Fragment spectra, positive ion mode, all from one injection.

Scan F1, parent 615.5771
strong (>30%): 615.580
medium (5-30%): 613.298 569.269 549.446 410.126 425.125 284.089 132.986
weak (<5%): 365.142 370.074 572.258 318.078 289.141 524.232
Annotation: Tentative composition C38H76N2NaO2+. This ion alone may not settle the call. RT = 11.3 min

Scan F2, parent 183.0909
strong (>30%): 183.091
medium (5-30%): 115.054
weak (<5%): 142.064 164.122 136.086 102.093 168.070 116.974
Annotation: The ion is C12H11N2+. This scan alone may not settle the call. RT = 11.3 min

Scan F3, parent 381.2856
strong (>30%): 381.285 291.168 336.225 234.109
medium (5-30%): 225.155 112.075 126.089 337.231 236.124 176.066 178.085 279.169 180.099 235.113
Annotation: C20H37N4O3+; most likely C20H36N4O3 as [M+H]+. No structure assigned. RT = 11.7 min

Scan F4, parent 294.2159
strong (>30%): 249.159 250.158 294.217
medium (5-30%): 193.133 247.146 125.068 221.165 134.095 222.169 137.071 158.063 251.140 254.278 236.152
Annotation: Tentative composition C16H28N3O2+. RT = 12.1 min.
Peak assignments: 294.217 C16H28N3O2+ precursor; 249.159 C14H21N2O2+; 221.165 C13H21N2O+; 193.133 C11H17N2O+; 137.071 C7H9N2O+; 134.095 C9H12N+

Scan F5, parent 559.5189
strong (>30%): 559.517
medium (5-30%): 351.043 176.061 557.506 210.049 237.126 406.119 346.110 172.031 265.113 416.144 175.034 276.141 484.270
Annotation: Tentative composition C34H68N2NaO2+. This ion alone may not settle the call. RT = 12.5 min

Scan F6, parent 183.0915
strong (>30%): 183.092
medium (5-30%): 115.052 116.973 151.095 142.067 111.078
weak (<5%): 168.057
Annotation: Tentative composition C12H11N2+. RT = 12.6 min

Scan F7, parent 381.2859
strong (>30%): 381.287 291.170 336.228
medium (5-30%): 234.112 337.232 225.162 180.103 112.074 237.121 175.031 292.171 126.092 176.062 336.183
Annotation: Tentative composition C20H37N4O3+. This scan alone may not settle the call. RT = 12.8 min

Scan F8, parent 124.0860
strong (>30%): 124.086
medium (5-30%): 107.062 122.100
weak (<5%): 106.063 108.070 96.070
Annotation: The ion is C6H10N3+. This scan alone may not settle the call. RT = 13.1 min

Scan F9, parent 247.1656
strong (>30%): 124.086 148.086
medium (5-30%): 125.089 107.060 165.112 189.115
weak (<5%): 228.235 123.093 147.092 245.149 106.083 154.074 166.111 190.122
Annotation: Tentative composition C12H19N6+. RT = 13.1 min.
Peak assignments: 165.112 C8H13N4+; 148.086 C8H10N3+; 124.086 C6H10N3+; 107.060 C6H7N2+

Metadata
Source: Staphylococcus aureus
Acquired on: maXis
Method: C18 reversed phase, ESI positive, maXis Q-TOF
Strain: JE2
Medium: BHI liquid medium
Treatment: monoculture
Setting: anaerobic culture
Material: culture supernatant XAD16 extract
Data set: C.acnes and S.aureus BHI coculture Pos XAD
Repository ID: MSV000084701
